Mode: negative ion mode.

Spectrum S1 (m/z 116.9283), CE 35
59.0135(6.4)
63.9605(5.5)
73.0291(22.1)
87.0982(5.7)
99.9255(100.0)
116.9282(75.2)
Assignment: Not annotated. Elutes at 6.4 min.

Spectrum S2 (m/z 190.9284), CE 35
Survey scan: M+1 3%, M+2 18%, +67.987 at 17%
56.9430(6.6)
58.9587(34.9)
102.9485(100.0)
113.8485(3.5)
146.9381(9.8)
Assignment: Reads as inorganic or metal-containing ion. Estimated probability 0.80. Elutes at 6.4 min.

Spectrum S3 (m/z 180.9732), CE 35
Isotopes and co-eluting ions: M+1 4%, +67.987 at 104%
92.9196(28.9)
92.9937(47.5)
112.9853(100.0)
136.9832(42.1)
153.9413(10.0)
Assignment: Reads as inorganic or metal-containing ion. Estimated probability 0.80. Elutes at 6.4 min.

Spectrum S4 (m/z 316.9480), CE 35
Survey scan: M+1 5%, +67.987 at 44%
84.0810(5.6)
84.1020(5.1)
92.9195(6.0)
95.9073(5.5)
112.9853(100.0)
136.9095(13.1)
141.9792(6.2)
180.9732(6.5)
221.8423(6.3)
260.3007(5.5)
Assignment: Reads as inorganic or metal-containing ion. Estimated probability 0.80. Elutes at 6.4 min.

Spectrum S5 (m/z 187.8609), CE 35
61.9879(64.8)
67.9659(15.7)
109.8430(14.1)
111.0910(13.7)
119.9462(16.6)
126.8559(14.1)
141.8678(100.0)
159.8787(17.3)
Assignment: Reads as inorganic or metal-containing ion. A better scan would help confirm this. Estimated probability 0.78. Elutes at 6.4 min.

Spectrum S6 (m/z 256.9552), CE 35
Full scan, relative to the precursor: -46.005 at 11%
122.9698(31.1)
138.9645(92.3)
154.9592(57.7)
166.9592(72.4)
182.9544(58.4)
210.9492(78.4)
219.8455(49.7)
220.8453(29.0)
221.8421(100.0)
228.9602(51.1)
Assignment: Reads as inorganic or metal-containing ion. Estimated probability 0.80. Elutes at 6.4 min.

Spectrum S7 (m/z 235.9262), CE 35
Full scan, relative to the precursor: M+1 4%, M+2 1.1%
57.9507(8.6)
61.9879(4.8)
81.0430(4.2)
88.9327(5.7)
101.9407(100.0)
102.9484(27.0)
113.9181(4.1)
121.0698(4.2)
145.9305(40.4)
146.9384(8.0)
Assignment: Reads as inorganic or metal-containing ion. Estimated probability 0.80. Elutes at 6.4 min.

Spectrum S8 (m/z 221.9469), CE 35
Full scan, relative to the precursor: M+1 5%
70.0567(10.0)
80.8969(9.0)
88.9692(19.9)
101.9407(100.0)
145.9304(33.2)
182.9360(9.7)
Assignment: Reads as inorganic or metal-containing ion. Estimated probability 0.80. Elutes at 6.4 min.

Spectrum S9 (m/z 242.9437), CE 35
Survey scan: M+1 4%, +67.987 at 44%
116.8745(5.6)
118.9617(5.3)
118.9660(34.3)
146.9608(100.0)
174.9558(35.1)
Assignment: Reads as inorganic or metal-containing ion. Estimated probability 0.65. Elutes at 6.4 min.

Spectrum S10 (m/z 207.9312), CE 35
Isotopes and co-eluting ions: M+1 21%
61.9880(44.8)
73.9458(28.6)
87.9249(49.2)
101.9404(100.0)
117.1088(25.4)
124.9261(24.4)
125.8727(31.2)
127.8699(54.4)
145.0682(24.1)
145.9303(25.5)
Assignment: Reads as inorganic or metal-containing ion. Estimated probability 0.80. Elutes at 6.4 min.

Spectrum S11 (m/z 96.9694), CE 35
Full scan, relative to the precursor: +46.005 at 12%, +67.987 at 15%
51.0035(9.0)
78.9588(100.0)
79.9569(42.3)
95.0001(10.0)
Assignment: Reads as inorganic or metal-containing ion. Estimated probability 0.65. Elutes at 6.4 min.

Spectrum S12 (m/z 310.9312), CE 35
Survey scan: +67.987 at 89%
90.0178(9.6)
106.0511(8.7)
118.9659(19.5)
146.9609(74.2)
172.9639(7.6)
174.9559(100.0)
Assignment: Reads as inorganic or metal-containing ion. Estimated probability 0.80. Elutes at 6.4 min.

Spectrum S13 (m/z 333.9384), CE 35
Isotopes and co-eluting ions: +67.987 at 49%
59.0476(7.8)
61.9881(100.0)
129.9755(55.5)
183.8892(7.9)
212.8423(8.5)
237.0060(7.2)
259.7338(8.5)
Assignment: Probably not a sample metabolite as such: salt cluster ion, C4NO7F6Na2-. A better scan would help confirm this. Estimated probability 0.94. Elutes at 6.4 min.

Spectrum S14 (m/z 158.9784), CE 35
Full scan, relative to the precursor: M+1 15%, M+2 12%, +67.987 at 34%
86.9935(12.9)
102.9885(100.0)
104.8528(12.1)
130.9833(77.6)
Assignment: Probably not a sample metabolite as such: magnesium adduct ion, MgC3H3O6-. Estimated probability 0.86. Elutes at 6.4 min.

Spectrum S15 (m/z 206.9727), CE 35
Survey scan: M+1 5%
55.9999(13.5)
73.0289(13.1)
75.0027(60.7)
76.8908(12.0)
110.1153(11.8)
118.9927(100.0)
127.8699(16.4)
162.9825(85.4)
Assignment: Reads as inorganic or metal-containing ion. A better scan would help confirm this. Estimated probability 0.78. Elutes at 6.4 min.

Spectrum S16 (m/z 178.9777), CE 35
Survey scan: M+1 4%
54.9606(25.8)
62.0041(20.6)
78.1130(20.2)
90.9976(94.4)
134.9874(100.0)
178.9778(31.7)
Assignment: Reads as inorganic or metal-containing ion. A better scan would help confirm this. Estimated probability 0.78. Elutes at 6.4 min.

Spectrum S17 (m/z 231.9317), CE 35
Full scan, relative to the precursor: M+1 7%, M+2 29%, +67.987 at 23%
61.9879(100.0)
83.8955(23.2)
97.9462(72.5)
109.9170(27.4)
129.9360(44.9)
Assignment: Reads as inorganic or metal-containing ion. Estimated probability 0.65. Elutes at 6.4 min.

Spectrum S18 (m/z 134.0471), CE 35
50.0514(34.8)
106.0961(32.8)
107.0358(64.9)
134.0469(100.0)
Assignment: Ion C5H4N5-, likely [M-H]- of C5H5N5; structure open. Elutes at 6.4 min.

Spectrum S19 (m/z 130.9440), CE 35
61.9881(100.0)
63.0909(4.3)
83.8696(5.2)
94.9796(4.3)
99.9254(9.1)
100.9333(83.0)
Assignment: Reads as inorganic or metal-containing ion. Estimated probability 0.80. The spectrum may be mixed. Elutes at 6.5 min.

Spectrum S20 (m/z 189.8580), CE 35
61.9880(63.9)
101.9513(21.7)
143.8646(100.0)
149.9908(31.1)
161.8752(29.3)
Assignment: Reads as inorganic or metal-containing ion. A better scan would help confirm this. Estimated probability 0.78. Elutes at 6.5 min.

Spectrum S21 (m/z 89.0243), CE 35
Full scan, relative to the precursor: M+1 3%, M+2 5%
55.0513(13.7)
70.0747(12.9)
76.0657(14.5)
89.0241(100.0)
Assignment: The ion is C3H5O3-. A better scan would help confirm this. Elutes at 6.5 min.

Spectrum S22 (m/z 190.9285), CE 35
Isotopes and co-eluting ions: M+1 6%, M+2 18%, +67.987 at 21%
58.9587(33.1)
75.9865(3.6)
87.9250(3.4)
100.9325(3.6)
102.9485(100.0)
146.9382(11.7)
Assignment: Reads as inorganic or metal-containing ion. Estimated probability 0.80. Elutes at 6.5 min.

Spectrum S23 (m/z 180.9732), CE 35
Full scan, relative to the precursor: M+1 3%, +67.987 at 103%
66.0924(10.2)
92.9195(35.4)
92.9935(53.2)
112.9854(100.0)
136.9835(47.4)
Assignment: Reads as inorganic or metal-containing ion. Estimated probability 0.80. Elutes at 6.5 min.

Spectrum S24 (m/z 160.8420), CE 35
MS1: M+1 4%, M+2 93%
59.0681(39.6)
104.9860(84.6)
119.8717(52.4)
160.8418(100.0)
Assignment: Reads as inorganic or metal-containing ion. A better scan would help confirm this. Estimated probability 0.78. Elutes at 6.5 min.

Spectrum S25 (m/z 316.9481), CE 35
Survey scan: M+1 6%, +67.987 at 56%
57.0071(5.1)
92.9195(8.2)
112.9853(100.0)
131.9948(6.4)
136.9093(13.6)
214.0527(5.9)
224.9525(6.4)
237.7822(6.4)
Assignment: Reads as inorganic or metal-containing ion. Estimated probability 0.80. Elutes at 6.5 min.

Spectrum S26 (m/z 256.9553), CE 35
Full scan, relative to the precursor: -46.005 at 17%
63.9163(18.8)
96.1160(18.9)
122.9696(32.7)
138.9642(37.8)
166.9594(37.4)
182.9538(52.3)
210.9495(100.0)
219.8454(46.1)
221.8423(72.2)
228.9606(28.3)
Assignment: Reads as inorganic or metal-containing ion. Estimated probability 0.80. Elutes at 6.5 min.

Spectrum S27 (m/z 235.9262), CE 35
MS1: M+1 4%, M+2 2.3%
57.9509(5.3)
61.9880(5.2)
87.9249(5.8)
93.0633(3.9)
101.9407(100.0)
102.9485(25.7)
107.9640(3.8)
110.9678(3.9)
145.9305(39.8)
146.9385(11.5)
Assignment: Reads as inorganic or metal-containing ion. Estimated probability 0.80. Elutes at 6.5 min.

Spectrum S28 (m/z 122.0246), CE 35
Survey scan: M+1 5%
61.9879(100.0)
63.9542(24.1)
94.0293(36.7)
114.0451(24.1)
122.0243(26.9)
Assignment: The ion is C6H4NO2-. Some main peaks are unassigned, so the spectrum may be mixed. Elutes at 6.5 min.

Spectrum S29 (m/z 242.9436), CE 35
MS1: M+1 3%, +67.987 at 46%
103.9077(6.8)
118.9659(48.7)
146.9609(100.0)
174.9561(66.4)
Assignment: Reads as inorganic or metal-containing ion. A better scan would help confirm this. Estimated probability 0.78. Elutes at 6.5 min.

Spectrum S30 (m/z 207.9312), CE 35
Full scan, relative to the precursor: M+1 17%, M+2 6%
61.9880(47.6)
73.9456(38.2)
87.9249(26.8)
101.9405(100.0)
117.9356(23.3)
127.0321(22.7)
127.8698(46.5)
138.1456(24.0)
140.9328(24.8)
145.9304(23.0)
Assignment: Reads as inorganic or metal-containing ion. Estimated probability 0.80. Elutes at 6.5 min.

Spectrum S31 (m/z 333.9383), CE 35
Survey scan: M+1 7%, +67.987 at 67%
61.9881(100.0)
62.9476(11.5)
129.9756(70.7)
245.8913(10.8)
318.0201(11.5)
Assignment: Probably not a sample metabolite as such: salt cluster ion, C4NO7F6Na2-. A better scan would help confirm this. Estimated probability 0.95. Elutes at 6.5 min.

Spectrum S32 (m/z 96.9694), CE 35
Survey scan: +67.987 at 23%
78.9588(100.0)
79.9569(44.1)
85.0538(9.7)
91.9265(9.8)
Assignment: Reads as inorganic or metal-containing ion. Estimated probability 0.65. Elutes at 6.5 min.

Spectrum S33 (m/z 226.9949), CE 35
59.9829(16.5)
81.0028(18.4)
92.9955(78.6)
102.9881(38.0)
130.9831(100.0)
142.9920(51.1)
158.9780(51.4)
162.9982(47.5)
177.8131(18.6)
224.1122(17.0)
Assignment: Tentative composition C5H2F7O2-. This spectrum alone may not be enough to confirm it. Some main peaks are unassigned, so the spectrum may be mixed. The spectrum may be mixed. Elutes at 6.5 min.

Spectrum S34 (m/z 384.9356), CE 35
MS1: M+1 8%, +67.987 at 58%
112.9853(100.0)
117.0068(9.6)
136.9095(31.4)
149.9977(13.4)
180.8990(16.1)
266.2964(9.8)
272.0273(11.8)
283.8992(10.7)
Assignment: Reads as inorganic or metal-containing ion. A better scan would help confirm this. Estimated probability 0.78. Elutes at 6.5 min.

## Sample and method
Sample origin: Vibrio cholerae
Acquired on: Thermo Fusion Orbitrap
Method: rp neg
Material: bacterial cells
Strain: N16961 background
Title: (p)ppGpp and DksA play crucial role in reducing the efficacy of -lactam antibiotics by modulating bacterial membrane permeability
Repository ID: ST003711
